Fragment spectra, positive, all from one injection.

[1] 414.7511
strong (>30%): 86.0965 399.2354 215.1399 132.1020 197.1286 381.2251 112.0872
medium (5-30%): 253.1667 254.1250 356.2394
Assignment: Fragments with one fitting formula: 86.0965 C5H12N+. Possible markers: 86.0965 (leucine or isoleucine immonium). It comes off at 3.9 min.

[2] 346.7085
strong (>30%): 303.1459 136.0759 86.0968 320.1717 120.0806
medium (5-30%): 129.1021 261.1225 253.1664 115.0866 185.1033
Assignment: Fragments with one fitting formula: 115.0866 C5H11N2O+, 86.0968 C5H12N+. Possible markers: 86.0968 (leucine or isoleucine immonium). It comes off at 3.7 min.

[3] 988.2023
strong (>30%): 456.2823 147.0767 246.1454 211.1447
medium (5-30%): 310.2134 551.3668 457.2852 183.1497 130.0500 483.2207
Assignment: Fragments with one fitting formula: 147.0767 C5H11N2O3+, 130.0500 C5H8NO3+. It comes off at 4.0 min.

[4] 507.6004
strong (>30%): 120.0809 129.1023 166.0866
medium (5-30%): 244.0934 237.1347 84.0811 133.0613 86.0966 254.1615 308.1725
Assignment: Fragments with one fitting formula: 86.0966 C5H12N+, 84.0811 C5H10N+. Possible markers: 84.0811 (lysine or pipecolate immonium). It comes off at 3.8 min.

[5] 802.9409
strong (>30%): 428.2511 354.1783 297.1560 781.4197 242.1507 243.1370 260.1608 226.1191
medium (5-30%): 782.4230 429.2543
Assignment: No annotation. It comes off at 3.9 min.

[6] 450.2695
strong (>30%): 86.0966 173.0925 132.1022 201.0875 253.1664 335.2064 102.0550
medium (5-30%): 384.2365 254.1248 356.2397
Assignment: Fragments with one fitting formula: 132.1022 C6H14NO2+, 102.0550 C4H8NO2+, 86.0966 C5H12N+. Possible markers: 86.0966 (leucine or isoleucine immonium). It comes off at 3.9 min.

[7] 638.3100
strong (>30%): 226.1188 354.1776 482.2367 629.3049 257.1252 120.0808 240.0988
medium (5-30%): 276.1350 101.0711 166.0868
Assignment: Fragments with one fitting formula: 101.0711 C4H9N2O+. It comes off at 3.8 min.

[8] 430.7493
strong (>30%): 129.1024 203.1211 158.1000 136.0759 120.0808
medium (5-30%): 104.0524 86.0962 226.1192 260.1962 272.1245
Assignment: Fragments with one fitting formula: 86.0962 C5H12N+. Possible markers: 86.0962 (leucine or isoleucine immonium). It comes off at 4.0 min.

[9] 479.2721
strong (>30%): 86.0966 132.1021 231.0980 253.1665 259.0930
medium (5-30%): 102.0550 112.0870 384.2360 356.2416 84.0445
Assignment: Fragments with one fitting formula: 102.0550 C4H8NO2+, 86.0966 C5H12N+, 84.0445 C4H6NO+. Possible markers: 86.0966 (leucine or isoleucine immonium), 84.0445 (glutamate or glutamine fragment). It comes off at 3.9 min.

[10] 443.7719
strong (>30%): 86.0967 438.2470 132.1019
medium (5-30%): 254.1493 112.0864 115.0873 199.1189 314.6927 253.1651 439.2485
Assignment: Fragments with one fitting formula: 115.0873 C5H11N2O+, 112.0864 C5H10N3+, 86.0967 C5H12N+. Possible markers: 86.0967 (leucine or isoleucine immonium). It comes off at 4.1 min.

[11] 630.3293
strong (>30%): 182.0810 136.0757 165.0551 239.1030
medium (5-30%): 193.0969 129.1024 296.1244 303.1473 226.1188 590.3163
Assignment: Not annotated. It comes off at 3.9 min.

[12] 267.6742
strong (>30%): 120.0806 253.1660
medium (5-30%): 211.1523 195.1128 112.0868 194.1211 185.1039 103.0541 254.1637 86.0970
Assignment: No confident match or formula. It comes off at 3.8 min.

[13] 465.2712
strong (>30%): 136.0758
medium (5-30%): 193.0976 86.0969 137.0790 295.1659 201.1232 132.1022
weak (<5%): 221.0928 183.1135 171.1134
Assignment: Fragments with one fitting formula: 132.1022 C6H14NO2+, 86.0969 C5H12N+. Candidate ion formulas, none certain: C23H37N4O6+, score 0.18. It comes off at 4.1 min.

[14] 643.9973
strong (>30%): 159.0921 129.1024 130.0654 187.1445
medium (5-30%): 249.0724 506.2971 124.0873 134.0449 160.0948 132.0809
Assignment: Fragments with one fitting formula: 159.0921 C10H11N2+, 132.0809 C9H10N+, 130.0654 C9H8N+. Possible markers: 159.0921 (tryptophan immonium), 130.0654 (indole methylene). It comes off at 4.0 min.

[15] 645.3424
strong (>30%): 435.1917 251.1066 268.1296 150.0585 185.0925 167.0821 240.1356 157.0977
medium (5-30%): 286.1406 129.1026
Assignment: Unknown. It comes off at 3.8 min.

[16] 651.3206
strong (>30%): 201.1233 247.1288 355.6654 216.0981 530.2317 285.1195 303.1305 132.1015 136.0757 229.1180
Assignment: Unassigned. It comes off at 3.9 min.

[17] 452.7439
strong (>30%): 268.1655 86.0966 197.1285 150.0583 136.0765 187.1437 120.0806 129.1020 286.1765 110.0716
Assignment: Fragments with one fitting formula: 136.0765 C8H10NO+, 86.0966 C5H12N+. Possible markers: 136.0765 (tyrosine immonium), 86.0966 (leucine or isoleucine immonium). It comes off at 4.0 min.

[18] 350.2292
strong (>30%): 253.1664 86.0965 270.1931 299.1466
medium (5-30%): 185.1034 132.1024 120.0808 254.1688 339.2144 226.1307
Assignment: Best ion formula, uncertain: C15H32N3O6+. This ion alone may not settle the call. (p = 0.59). It comes off at 3.8 min.
Annotated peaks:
86.0965 C5H12N+
132.1024 C6H14NO2+
253.1664 C14H23NO3+•

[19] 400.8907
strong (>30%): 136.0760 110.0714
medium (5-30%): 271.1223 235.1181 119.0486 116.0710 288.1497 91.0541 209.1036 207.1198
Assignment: Fragments with one fitting formula: 136.0760 C8H10NO+, 116.0710 C5H10NO2+, 91.0541 C7H7+. Possible markers: 136.0760 (tyrosine immonium). It comes off at 3.9 min.

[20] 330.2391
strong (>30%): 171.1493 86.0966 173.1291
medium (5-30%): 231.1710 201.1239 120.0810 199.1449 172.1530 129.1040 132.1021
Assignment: C16H32N3O4+; most likely C16H31N3O4 as [M+H]+. No structure assigned. This scan alone may not settle the call. (p = 0.92). It comes off at 3.8 min.
Annotated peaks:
86.0966 C5H12N+
132.1021 C6H14NO2+
171.1493 C9H19N2O+
173.1291 C8H17N2O2+
199.1449 C10H19N2O2+
201.1239 C9H17N2O3+
231.1710 C11H23N2O3+ (loss of C5H9NO)

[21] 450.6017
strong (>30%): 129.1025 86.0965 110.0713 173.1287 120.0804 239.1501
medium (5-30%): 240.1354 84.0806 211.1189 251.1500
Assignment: Fragments with one fitting formula: 110.0713 C5H8N3+, 86.0965 C5H12N+, 84.0806 C5H10N+. Possible markers: 110.0713 (histidine immonium), 86.0965 (leucine or isoleucine immonium), 84.0806 (lysine or pipecolate immonium). It comes off at 3.8 min.

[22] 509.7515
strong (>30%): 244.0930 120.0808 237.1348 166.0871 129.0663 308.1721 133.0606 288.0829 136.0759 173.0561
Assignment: Fragments with one fitting formula: 166.0871 C9H12NO2+. It comes off at 3.7 min.

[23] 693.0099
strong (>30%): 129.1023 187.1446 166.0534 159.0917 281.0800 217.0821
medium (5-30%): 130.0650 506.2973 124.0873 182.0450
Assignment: Fragments with one fitting formula: 159.0917 C10H11N2+, 130.0650 C9H8N+. Possible markers: 159.0917 (tryptophan immonium), 130.0650 (indole methylene). It comes off at 4.0 min.

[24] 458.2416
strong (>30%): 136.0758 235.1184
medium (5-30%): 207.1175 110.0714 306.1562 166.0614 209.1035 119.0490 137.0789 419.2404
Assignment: Unassigned. It comes off at 4.0 min.

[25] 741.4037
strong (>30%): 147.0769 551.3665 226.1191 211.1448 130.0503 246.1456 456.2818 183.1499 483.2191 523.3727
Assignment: Fragments with one fitting formula: 130.0503 C5H8NO3+. It comes off at 4.0 min.

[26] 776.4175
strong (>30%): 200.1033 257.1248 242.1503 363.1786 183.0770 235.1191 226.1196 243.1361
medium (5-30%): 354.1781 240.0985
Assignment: Not annotated. It comes off at 4.0 min.

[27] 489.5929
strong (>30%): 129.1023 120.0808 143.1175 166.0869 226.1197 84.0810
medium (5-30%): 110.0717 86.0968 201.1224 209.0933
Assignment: Fragments with one fitting formula: 86.0968 C5H12N+, 84.0810 C5H10N+. Possible markers: 86.0968 (leucine or isoleucine immonium), 84.0810 (lysine or pipecolate immonium). It comes off at 3.8 min.

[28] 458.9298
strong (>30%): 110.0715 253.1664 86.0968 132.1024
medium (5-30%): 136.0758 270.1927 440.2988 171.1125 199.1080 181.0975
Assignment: Fragments with one fitting formula: 132.1024 C6H14NO2+, 86.0968 C5H12N+. Possible markers: 86.0968 (leucine or isoleucine immonium). It comes off at 3.8 min.

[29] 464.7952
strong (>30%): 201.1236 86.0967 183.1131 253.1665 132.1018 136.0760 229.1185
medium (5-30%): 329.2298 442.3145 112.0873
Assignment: Fragments with one fitting formula: 136.0760 C8H10NO+, 86.0967 C5H12N+. Possible markers: 136.0760 (tyrosine immonium), 86.0967 (leucine or isoleucine immonium). It comes off at 4.1 min.

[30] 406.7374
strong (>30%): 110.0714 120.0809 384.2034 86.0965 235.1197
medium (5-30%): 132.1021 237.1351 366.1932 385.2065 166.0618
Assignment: Fragments with one fitting formula: 86.0965 C5H12N+. Possible markers: 86.0965 (leucine or isoleucine immonium). It comes off at 4.0 min.

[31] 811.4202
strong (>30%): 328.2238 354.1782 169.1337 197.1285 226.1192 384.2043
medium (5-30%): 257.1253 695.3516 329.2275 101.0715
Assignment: Fragments with one fitting formula: 101.0715 C4H9N2O+. It comes off at 4.0 min.

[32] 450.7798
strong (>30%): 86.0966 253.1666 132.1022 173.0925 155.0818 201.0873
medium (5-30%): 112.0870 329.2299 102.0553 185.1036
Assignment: Fragments with one fitting formula: 155.0818 C7H11N2O2+, 132.1022 C6H14NO2+, 102.0553 C4H8NO2+, 86.0966 C5H12N+. Possible markers: 86.0966 (leucine or isoleucine immonium). It comes off at 4.0 min.

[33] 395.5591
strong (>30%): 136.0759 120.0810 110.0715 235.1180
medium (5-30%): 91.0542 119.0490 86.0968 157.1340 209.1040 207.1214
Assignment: Fragments with one fitting formula: 157.1340 C8H17N2O+, 91.0542 C7H7+, 86.0968 C5H12N+. Possible markers: 91.0542 (benzyl or tropylium), 86.0968 (leucine or isoleucine immonium). It comes off at 4.0 min.

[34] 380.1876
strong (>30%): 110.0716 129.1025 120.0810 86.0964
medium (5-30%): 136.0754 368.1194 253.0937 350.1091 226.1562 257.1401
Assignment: Fragments with one fitting formula: 86.0964 C5H12N+. Possible markers: 86.0964 (leucine or isoleucine immonium). It comes off at 4.0 min.

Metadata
Species: Kyphosus
Instrument: maXis
Study design: Untargeted LC-MS/MS of digesta from gut subsections of Kyphosus fish (stomach, midgut, hindgut, pyloric caeca) to describe how gut metabolomes change along the gastrointestinal tract. The design is observational, with five fish sampled at several gut positions, paired with 16S microbiota profiling.
Gut section: stomach
Extract: 50% MeOH/H2O
Material: gut digesta
Method: polar C18, ESI positive, DDA, maXis HD
Study: Fishgut Samples from Kona June 2019
